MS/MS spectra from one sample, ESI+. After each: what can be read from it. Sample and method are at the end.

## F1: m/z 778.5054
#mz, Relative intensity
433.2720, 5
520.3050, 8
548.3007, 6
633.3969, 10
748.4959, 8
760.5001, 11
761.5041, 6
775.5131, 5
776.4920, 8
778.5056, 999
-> Best ion formula, uncertain: C37H69N7NaO9+. Retention 5.7 min.
Peaks: 748.4959 C36H67N7NaO8+; 760.5001 C37H67N7NaO8+; 778.5056 precursor

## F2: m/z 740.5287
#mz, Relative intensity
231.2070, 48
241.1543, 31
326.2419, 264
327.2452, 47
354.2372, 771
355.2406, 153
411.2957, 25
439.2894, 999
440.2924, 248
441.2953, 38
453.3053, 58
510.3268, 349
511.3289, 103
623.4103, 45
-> [M+H]+ of C37H69N7O8; a weak lead is Hypocrin NPDG B, CCCCCCCC(=O)NC(C)(C)C(=O)NCC(=O)NC(CC(C)C)C(=O)NC(C)(C)C(=O)NCC(=O)NC(C(=O)NC(CO)CC(C)C)C(C)C or something close to it. Class: Polypeptides. Retention 5.8 min.
Peaks: 231.2070 C12H27N2O2+; 326.2419 C12H32N5O5+; 354.2372 C13H32N5O6+; 439.2894 C17H39N6O7+; 453.3053 C18H41N6O7+; 510.3268 C20H44N7O8+

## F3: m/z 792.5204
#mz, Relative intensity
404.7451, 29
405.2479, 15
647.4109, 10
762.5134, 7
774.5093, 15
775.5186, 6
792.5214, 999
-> C38H71N7NaO9+; most likely C38H71N7O9 as [M+Na]+. No structure assigned. Another ion of the same compound would help confirm this. Retention 5.9 min.
Peaks: 762.5134 C37H69N7NaO8+; 774.5093 C38H69N7NaO8+; 775.5186 C38H70N7NaO8+•; 792.5214 precursor

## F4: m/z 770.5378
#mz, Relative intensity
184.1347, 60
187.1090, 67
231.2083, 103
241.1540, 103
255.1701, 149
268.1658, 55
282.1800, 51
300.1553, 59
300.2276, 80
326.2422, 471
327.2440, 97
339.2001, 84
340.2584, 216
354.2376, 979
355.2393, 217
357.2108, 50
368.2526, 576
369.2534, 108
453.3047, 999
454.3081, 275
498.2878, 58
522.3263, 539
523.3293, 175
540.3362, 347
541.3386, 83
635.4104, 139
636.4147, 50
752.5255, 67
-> C38H72N7O9+; most likely C38H71N7O9 as [M+H]+. No structure assigned. Class: Polypeptides. Retention 5.9 min.
Peaks: 184.1347 C10H18NO2+; 187.1090 C8H15N2O3+; 231.2083 C12H27N2O2+; 241.1540 C10H19N5O2+•; 282.1800 C9H24N5O5+; 326.2422 C12H32N5O5+; 340.2584 C13H34N5O5+; 354.2376 C13H32N5O6+; 368.2526 C14H34N5O6+; 498.2878 C18H40N7O9+; 522.3263 C21H44N7O8+; 540.3362 C21H46N7O9+

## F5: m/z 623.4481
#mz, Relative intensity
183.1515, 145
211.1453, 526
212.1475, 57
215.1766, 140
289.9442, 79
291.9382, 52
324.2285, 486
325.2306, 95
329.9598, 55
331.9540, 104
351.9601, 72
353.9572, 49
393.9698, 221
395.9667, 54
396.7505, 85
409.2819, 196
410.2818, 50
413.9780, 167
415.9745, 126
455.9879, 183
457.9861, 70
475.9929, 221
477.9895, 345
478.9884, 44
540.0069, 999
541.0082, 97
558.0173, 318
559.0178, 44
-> Best ion formula, uncertain: C32H59N6O6+. Retention 6.0 min.

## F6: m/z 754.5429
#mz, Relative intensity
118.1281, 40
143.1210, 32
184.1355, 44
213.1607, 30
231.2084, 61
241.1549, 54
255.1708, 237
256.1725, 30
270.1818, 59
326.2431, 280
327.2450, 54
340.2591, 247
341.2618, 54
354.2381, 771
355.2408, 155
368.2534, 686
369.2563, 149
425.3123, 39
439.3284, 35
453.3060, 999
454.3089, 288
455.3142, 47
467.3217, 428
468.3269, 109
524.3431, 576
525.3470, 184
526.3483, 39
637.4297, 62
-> [M+H]+ of C38H71N7O8; a weak lead is CCCCCCCC(=O)NCC(=O)NC(C)C(=O)NC(CC(C)C)C(=O)NC(C)(C)C(=O)NC(C)C(=O)NC(C(=O)NC(CO)CC(C)C)C(C)CC or something close to it. Class: Polypeptides. Retention 6.0 min.
Peaks: 184.1355 C10H18NO2+; 231.2084 C12H27N2O2+; 241.1549 C12H21N2O3+; 255.1708 C13H23N2O3+; 270.1818 C13H24N3O3+; 368.2534 C14H34N5O6+; 453.3060 C18H41N6O7+; 637.4297 C32H57N6O7+

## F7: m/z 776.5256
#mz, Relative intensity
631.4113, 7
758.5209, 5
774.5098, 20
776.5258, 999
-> Ion formula C38H71N7NaO8+; adduct and structure open. Another ion of the same compound would help confirm this. Retention 6.0 min.

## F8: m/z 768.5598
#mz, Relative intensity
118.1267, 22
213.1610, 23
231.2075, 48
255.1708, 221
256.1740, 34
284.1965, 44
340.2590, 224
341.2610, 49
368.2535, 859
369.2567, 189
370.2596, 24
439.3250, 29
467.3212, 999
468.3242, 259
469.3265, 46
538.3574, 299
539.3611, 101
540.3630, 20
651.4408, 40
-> [M+H]+ of C39H73N7O8; a weak lead is CCCCCCCC(=O)NCC(=O)NC(C)C(=O)NC(CC(C)C)C(=O)NC(C)(CC)C(=O)NC(C)C(=O)NC(C(=O)NC(CO)CC(C)C)C(C)CC or something close to it. Retention 6.3 min.
Peaks: 231.2075 C12H27N2O2+; 255.1708 C13H23N2O3+; 467.3212 C19H43N6O7+; 538.3574 C22H48N7O8+
Candidates for C39H73N7O8 [M+H]+, with the chance of each: 0.35 CCCCCCCC(=O)NCC(=O)NC(C)C(=O)NC(CC(C)C)C(=O)NC(C)(CC)C(=O)NC(C)C(=O)NC(C(=O)NC(CO)CC(C)C)C(C)CC; 0.05 CCCCCCCC(=O)NCC(=O)NC(C)C(=O)NC(CC(C)C)C(=O)NC(C)(CC)C(=O)NC(C)C(=O)NC(CC(C)C)C(=O)NC(CO)CC(C)C; 0.60 something else

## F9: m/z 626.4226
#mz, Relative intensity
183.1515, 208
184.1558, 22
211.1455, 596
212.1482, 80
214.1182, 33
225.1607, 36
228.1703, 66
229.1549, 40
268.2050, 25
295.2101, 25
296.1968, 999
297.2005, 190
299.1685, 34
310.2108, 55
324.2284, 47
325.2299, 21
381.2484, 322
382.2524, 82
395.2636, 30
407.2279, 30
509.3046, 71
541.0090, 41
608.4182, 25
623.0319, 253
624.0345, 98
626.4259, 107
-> Best ion formula, uncertain: C30H56N7O7+. Retention 6.7 min.
Peaks: 183.1515 C10H19N2O+; 211.1455 C11H19N2O2+; 310.2108 C11H28N5O5+; 381.2484 C14H33N6O6+; 626.4259 precursor
Candidates for C30H55N7O7 [M+H]+, with the chance of each: 0.10 CC(C)CC(CO)NC(=O)C(CCC(N)=O)NC(=O)C(C)(C)NC(=O)C(C)(C)NC(=O)C(CC(C)C)NC(=O)C1CCCN1 (in silico); 0.90 something else

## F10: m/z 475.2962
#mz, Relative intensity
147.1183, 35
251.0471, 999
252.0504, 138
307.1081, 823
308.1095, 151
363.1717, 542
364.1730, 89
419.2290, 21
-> C28H44O4P+; most likely C28H43O4P as [M+H]+. No structure assigned. Class: Organic phosphoric acids and derivatives. Retention 7.0 min.
Peaks: 251.0471 C12H12O4P+; 363.1717 C20H28O4P+
Candidates for C28H43O4P [M+H]+, with the chance of each: 0.30 bis(2,4-ditert-butylphenyl) hydrogen phosphate, CC(C)(C)c1ccc(OP(=O)(O)Oc2ccc(C(C)(C)C)cc2C(C)(C)C)c(C(C)(C)C)c1; 0.07 bis(2,6-ditert-butylphenyl) hydrogen phosphate, CC(C)(C)c1cccc(C(C)(C)C)c1OP(=O)(O)Oc1c(C(C)(C)C)cccc1C(C)(C)C; 0.04 CC(C)(C)CC(C)(C)c1ccc(OP(=O)(O)Oc2ccc(C(C)(C)CC(C)(C)C)cc2)cc1; 0.03 bis(3,5-ditert-butylphenyl) hydrogen phosphate, CC(C)(C)c1cc(OP(=O)(O)Oc2cc(C(C)(C)C)cc(C(C)(C)C)c2)cc(C(C)(C)C)c1; 0.56 something else

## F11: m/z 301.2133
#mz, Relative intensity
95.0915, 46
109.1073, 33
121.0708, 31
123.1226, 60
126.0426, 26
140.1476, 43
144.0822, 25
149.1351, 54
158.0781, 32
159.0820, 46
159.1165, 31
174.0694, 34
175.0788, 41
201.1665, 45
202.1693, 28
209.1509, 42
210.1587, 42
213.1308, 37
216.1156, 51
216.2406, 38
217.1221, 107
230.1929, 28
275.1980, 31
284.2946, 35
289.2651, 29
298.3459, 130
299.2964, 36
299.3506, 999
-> Ion formula C18H30NaO2+; adduct and structure open. Another ion of the same compound would help confirm this. Some main peaks are unassigned, so the spectrum may be mixed. Retention 7.2 min.

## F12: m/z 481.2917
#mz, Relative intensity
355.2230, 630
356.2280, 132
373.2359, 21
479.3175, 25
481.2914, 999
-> Best ion formula, uncertain: C28H42NaO5+. A better scan would help confirm this. Retention 7.3 min.

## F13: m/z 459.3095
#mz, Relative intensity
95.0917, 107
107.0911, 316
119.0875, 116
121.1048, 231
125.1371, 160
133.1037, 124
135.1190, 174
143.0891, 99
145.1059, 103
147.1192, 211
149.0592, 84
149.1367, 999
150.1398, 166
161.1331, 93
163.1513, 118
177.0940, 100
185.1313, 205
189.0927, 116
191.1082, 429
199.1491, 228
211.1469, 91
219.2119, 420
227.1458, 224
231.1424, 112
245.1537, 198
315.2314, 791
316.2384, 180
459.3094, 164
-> Small ions: 161.1331 C12H17+. Retention 7.3 min.

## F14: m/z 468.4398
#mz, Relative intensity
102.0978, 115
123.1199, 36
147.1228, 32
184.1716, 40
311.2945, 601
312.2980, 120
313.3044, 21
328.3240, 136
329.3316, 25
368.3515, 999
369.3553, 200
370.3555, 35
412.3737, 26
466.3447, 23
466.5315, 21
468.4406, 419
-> [M+H]+ of C29H57NO3; a weak lead is CCCCCCCCCCCCCCCCCC(=O)OCCN1C(C)(C)CC(O)CC1(C)C or something close to it. Class: Fatty Acyls. Retention 7.3 min.
Peaks: 184.1716 C11H22NO+; 311.2945 C20H39O2+; 328.3240 C20H42NO2+; 368.3515 C23H46NO2+; 468.4406 precursor
Candidates for C29H57NO3 [M+H]+, with the chance of each: 0.62 CCCCCCCCCCCCCCCCCC(=O)OCCN1C(C)(C)CC(O)CC1(C)C; 0.38 something else

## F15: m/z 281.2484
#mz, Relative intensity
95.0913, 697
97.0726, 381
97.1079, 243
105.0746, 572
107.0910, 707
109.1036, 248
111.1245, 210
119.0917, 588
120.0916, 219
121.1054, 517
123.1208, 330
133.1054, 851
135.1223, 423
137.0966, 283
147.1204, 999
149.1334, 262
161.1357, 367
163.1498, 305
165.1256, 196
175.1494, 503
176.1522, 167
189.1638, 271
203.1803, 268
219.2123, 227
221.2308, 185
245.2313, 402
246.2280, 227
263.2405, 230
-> Ion formula C18H33O2+; adduct and structure open. A better scan would help confirm this. Some main peaks are unassigned, so the spectrum may be mixed. Retention 7.4 min.

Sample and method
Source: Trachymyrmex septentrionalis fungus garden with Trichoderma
Mass spectrometer: impact
Extract: dichloromethane-methanol 2:1
Material: fungus garden
Treatment: Trichoderma sp. JKS1921
Study: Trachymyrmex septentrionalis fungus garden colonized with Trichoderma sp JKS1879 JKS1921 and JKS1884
Keywords: Fungus garden, Trichoderma
